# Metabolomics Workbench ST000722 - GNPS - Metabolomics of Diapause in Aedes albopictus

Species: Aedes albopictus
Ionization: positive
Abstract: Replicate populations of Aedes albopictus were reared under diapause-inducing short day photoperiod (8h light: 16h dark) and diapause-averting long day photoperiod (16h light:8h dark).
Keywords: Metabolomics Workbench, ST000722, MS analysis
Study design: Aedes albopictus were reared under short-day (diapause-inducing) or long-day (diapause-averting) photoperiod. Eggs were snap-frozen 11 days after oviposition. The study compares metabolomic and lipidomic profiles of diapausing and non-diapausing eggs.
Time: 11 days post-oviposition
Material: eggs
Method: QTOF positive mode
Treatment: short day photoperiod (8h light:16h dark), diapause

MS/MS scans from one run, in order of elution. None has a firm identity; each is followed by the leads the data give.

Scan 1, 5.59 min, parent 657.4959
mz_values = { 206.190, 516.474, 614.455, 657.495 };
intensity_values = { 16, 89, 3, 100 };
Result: Ion formula C36H70N2O6P+; adduct and structure open.

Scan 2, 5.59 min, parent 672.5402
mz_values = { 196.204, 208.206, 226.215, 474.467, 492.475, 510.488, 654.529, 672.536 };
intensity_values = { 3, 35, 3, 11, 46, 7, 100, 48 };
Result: Probably HexCer 32:1;O2, C38H73NO8, as [M+H]+. Estimated probability 0.83.
Peak formulas, by exact mass: 672.536 = precursor; 654.529 = C38H72NO7+ (H2O lost); 510.488 = C32H64NO3+; 492.475 = C32H62NO2+; 474.467 = C32H60NO+; 208.206 = C14H26N+

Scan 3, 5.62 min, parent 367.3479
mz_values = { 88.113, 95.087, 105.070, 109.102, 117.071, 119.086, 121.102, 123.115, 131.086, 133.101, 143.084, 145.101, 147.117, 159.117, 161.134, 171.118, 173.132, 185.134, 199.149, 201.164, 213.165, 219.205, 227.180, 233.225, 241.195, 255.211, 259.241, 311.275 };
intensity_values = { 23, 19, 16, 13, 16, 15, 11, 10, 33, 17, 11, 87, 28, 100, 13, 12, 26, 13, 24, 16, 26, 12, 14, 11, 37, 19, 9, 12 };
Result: Low-mass fragments fit 159.117 C12H15+, 147.117 C11H15+, 145.101 C11H13+, 133.101 C10H13+, 121.102 C9H13+, 119.086 C9H11+, 117.071 C9H9+, 109.102 C8H13+, 105.070 C8H9+. No confident formula. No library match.

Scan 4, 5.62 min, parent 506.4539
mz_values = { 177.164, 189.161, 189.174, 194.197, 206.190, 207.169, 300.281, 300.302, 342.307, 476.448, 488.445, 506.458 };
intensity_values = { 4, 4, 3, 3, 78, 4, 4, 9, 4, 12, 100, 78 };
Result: A weak lead: Cer 32:3;O2, C32H59NO3, [M+H]+. Estimated probability 0.63.
Peak formulas, by exact mass: 506.458 = precursor; 488.445 = C32H58NO2+ (H2O lost); 476.448 = C31H58NO2+ (CH2O lost); 206.190 = C14H24N+

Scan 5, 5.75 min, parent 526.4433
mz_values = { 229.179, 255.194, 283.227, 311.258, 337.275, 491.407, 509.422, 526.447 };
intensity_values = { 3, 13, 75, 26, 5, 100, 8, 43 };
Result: Ion formula probably C31H60NO5+.
Peak formulas, by exact mass: 526.447 = precursor; 509.422 = C31H57O5+ (NH3 lost); 491.407 = C31H55O4+ (H2O + NH3 lost); 311.258 = C19H35O3+; 283.227 = C17H31O3+; 255.194 = C15H27O3+

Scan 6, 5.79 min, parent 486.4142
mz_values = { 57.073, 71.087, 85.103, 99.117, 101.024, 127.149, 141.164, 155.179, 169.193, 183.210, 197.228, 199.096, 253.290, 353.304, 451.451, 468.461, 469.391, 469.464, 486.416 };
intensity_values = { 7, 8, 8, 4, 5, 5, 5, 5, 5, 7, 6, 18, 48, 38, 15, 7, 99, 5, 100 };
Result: Low-mass fragments fit 155.179 C11H23+, 141.164 C10H21+. No confident formula. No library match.

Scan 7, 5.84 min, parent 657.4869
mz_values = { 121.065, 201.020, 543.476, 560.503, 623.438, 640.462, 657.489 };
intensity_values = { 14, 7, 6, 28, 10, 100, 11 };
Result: Ion formula probably C36H69N2O6S+. Another ion of the same compound would help confirm this. Estimated probability 0.88.
Peak formulas, by exact mass: 657.489 = precursor; 640.462 = C36H66NO6S+ (NH3 lost); 560.503 = C36H66NO3+ (H3NO3S lost); 543.476 = C33H67O3S+; 121.065 = C8H9O+

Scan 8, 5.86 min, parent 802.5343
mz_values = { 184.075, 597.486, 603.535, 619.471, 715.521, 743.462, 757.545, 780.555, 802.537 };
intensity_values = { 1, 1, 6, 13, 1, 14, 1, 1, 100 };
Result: Probably PC 36:5, C44H78NO8P, as [M+Na]+. Estimated probability 0.84.
Peak formulas, by exact mass: 802.537 = precursor; 743.462 = C41H69NaO8P+ (C3H9N lost); 184.075 = C12H10NO+

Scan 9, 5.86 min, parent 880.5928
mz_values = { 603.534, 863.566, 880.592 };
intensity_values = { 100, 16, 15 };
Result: Likely formula C45H83O13P ([M+NH4]+, ion C45H87NO13P+). Class: Glycerophospholipids. Estimated probability 0.82.
Peak formulas, by exact mass: 880.592 = precursor; 863.566 = C45H84O13P+ (NH3 lost); 603.534 = C39H71O4+

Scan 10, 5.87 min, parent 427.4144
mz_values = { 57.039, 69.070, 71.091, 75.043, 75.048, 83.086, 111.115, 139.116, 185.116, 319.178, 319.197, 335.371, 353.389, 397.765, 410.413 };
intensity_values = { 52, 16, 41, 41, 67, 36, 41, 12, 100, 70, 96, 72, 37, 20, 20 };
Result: Low-mass fragments fit 83.086 C6H11+, 75.043 C3H7O2+, 69.070 C5H9+. No confident formula. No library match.

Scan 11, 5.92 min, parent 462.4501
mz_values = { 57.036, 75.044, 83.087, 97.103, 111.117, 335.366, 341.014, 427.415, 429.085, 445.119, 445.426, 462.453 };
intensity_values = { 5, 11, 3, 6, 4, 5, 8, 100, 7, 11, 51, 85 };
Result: Likely formula C27H56O4 ([M+NH4]+, ion C27H60NO4+). Estimated probability 0.74.
Peak formulas, by exact mass: 462.453 = precursor; 445.426 = C27H57O4+ (NH3 lost); 427.415 = C27H55O3+ (H2O + NH3 lost); 335.366 = C24H47+; 111.117 = C8H15+; 75.044 = C3H7O2+
Structure candidates for C27H56O4 [M+NH4]+, most likely first: CCCCCCCCCCCCCCCCCCCCCCC(O)COCC(O)CO (in silico) 0.18; something else 0.82

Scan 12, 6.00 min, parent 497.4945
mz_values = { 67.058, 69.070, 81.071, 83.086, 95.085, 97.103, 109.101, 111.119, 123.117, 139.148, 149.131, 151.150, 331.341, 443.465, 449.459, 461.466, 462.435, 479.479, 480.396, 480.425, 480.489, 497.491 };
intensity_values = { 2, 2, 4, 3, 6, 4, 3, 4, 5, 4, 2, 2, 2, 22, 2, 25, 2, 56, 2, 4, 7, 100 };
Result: Low-mass fragments fit 139.148 C10H19+, 123.117 C9H15+, 95.085 C7H11+, 83.086 C6H11+. No confident formula. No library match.

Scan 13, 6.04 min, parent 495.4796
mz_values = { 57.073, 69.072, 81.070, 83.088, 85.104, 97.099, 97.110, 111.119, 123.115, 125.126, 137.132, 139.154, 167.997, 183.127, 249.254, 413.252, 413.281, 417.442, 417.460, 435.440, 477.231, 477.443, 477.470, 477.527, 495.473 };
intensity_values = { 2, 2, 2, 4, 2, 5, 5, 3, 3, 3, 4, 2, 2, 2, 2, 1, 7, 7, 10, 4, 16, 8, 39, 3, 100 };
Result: Precursor loses H2O to 477.470. Low-mass fragments fit 137.132 C10H17+, 81.070 C6H9+. No confident formula. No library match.

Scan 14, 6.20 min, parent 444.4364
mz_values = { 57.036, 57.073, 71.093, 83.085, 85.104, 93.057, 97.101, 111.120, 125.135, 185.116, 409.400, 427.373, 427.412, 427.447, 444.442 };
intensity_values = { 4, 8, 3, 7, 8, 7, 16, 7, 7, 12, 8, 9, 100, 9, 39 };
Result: Low-mass fragments fit 97.101 C7H13+, 83.085 C6H11+. No confident formula. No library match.

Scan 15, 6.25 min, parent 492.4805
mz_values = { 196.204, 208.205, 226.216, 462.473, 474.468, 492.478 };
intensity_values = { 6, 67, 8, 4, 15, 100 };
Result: Probably Cer 32:1;O2, C32H63NO3, as [M+H-H2O]+. Estimated probability 0.73.
Peak formulas, by exact mass: 492.478 = precursor; 474.468 = C32H60NO+ (H2O lost); 226.216 = C14H28NO+; 208.205 = C14H26N+

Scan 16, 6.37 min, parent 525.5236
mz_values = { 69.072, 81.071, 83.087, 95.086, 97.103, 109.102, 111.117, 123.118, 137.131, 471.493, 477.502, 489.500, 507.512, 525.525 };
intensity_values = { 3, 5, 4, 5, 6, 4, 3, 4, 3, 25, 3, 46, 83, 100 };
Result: Likely formula C34H68O3 ([M+H]+, ion C34H69O3+). Estimated probability 0.72.
Peak formulas, by exact mass: 525.525 = precursor; 507.512 = C34H67O2+ (H2O lost); 489.500 = C34H65O+ (2 H2O lost); 471.493 = C34H63+ (3 H2O lost); 111.117 = C8H15+; 95.086 = C7H11+

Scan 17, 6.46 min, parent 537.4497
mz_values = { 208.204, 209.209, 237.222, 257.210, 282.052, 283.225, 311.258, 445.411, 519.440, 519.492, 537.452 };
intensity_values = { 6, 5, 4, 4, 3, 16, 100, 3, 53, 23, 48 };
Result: Ion formula probably C33H61O5+. Another ion of the same compound would help confirm this. Estimated probability 0.77.
Peak formulas, by exact mass: 537.452 = precursor; 519.440 = C33H59O4+ (H2O lost); 311.258 = C19H35O3+; 283.225 = C17H31O3+; 257.210 = C15H29O3+

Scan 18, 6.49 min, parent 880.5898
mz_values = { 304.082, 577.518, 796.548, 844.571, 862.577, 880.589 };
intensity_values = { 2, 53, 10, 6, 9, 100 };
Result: [M+H]+ of C45H86NO13P; a weak lead is CCCCCCCCC=CCCCCCCCC(=O)OC(COC(=O)CCCCCCCCCCCCCCC)COP(=O)(O)OCCNCC1(O)OCC(O)C(O)C1O or something close to it. Class: Glycerophospholipids. Estimated probability 0.51.
Peak formulas, by exact mass: 880.589 = precursor; 862.577 = C45H85NO12P+ (H2O lost); 844.571 = C45H83NO11P+ (2 H2O lost); 796.548 = C44H79NO9P+ (CH8O4 lost); 577.518 = C37H69O4+
Structure candidates for C45H86NO13P [M+H]+, most likely first: CCCCCCCCC=CCCCCCCCC(=O)OC(COC(=O)CCCCCCCCCCCCCCC)COP(=O)(O)OCCNCC1(O)OCC(O)C(O)C1O 0.41; something else 0.59

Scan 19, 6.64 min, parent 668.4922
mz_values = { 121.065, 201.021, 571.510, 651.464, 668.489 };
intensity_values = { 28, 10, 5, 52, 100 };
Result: Precursor loses NH3 to 651.464. Low-mass fragments fit 121.065 C8H9O+. Ranked ion formulas (unconfirmed): C38H70NO6S+ 0.23. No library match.
